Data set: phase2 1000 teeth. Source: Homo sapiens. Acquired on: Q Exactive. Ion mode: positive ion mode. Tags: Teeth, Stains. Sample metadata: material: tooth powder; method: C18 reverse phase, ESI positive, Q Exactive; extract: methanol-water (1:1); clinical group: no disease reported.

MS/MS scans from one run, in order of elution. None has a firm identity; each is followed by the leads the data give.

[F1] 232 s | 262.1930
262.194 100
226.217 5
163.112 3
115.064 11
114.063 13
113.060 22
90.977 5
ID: Mass differences fit HCl to 226.217.

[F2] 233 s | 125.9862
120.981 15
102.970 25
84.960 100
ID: Reads as calcium adduct ion (CaC3H4NO2+).

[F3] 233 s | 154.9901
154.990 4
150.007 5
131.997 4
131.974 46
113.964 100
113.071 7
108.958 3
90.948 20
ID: Likely inorganic or metal-containing ion.

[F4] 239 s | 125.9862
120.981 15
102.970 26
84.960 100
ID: Reads as calcium adduct ion (CaC3H4NO2+).

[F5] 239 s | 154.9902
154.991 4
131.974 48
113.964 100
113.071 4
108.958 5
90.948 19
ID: Likely inorganic or metal-containing ion.

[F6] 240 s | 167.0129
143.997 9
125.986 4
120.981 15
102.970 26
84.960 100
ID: Likely inorganic or metal-containing ion.

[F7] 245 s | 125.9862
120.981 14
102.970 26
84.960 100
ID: Reads as calcium adduct ion (CaC3H4NO2+).

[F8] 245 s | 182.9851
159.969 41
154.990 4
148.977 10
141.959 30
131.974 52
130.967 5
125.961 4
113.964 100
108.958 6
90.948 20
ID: Reads as iron adduct ion (FeC5H7N2O2+).

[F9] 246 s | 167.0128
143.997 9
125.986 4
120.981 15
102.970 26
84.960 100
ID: Likely inorganic or metal-containing ion.

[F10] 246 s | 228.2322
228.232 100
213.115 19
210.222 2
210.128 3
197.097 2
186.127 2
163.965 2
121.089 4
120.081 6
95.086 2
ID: C14H30NO+; most likely C14H29NO as [M+H]+. No structure assigned.

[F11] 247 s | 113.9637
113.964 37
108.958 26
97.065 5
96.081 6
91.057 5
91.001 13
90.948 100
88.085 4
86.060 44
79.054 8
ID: No annotation.

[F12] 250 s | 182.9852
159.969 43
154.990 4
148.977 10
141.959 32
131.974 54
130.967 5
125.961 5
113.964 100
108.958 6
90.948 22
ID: Reads as iron adduct ion (FeC5H7N2O2+).

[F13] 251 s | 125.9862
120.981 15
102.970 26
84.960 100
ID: Reads as calcium adduct ion (CaC3H4NO2+).

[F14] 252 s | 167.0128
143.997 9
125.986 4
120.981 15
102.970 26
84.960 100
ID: Likely inorganic or metal-containing ion.

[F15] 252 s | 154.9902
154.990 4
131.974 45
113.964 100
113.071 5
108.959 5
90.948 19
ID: Likely inorganic or metal-containing ion.

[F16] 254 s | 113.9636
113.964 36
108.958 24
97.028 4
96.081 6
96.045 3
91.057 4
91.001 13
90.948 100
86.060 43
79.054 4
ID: No annotation.

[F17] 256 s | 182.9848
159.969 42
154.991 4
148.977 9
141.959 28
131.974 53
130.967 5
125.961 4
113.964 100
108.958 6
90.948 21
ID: Reads as iron adduct ion (FeC5H7N2O2+).

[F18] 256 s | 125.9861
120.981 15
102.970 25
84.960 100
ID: Reads as calcium adduct ion (CaC3H4NO2+).

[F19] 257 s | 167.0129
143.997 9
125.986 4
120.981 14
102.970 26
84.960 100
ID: Likely inorganic or metal-containing ion.

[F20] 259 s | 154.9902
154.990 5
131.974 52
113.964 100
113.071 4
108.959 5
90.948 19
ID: Likely inorganic or metal-containing ion.

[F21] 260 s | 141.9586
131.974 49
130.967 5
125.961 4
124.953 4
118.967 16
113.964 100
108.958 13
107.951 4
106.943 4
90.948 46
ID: Likely inorganic or metal-containing ion.

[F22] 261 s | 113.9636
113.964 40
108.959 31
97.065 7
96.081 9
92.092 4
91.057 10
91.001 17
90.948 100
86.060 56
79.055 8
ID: Unassigned.

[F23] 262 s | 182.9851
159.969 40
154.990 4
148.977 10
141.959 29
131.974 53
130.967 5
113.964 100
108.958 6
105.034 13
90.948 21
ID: Reads as iron adduct ion (FeC5H7N2O2+).

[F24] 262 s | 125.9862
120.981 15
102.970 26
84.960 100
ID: Reads as calcium adduct ion (CaC3H4NO2+).

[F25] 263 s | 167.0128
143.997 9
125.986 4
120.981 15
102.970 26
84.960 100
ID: Likely inorganic or metal-containing ion.

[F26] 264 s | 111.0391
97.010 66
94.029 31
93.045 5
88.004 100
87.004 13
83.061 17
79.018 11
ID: Unknown.

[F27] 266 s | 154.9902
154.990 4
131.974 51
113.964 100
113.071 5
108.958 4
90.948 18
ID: Likely inorganic or metal-containing ion.

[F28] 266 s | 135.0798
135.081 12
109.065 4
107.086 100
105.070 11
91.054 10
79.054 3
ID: C9H11O+; most likely C9H10O as [M+H]+. No structure assigned. Class: Benzene and substituted derivatives.
Ranked candidates for C9H10O [M+H]+: 0.15 3,4-Dimethylbenzaldehyde, Cc1ccc(C=O)cc1C | 0.07 2,4-Dimethylbenzaldehyde, Cc1ccc(C=O)c(C)c1 | 0.04 3,5-Dimethylbenzaldehyde, Cc1cc(C)cc(C=O)c1 | 0.74 none of these
Peaks: 91.054: C7H7+ (loss of C2H4O) | 105.070: C8H9+ (loss of CH2O) | 107.086: C8H11+ (loss of CO) | 135.081: precursor

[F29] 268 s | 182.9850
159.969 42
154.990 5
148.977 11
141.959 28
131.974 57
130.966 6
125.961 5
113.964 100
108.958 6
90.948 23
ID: Reads as iron adduct ion (FeC5H7N2O2+).

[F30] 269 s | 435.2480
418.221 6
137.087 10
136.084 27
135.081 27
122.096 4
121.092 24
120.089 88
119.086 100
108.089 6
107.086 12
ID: Best ion formula, uncertain: C23H35N2O6+. Another ion of the same compound would help confirm this.
Peaks: 107.086: C8H11+ | 119.086: C9H11+ | 135.081: C9H11O+ | 418.221: C23H32NO6+ (loss of NH3)

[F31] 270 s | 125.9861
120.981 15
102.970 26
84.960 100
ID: Reads as calcium adduct ion (CaC3H4NO2+).

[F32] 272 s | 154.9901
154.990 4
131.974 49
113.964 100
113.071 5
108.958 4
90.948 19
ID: Likely inorganic or metal-containing ion.

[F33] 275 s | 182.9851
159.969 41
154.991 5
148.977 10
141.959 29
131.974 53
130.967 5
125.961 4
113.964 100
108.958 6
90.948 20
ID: Reads as iron adduct ion (FeC5H7N2O2+).

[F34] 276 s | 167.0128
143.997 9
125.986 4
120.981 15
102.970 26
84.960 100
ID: Likely inorganic or metal-containing ion.
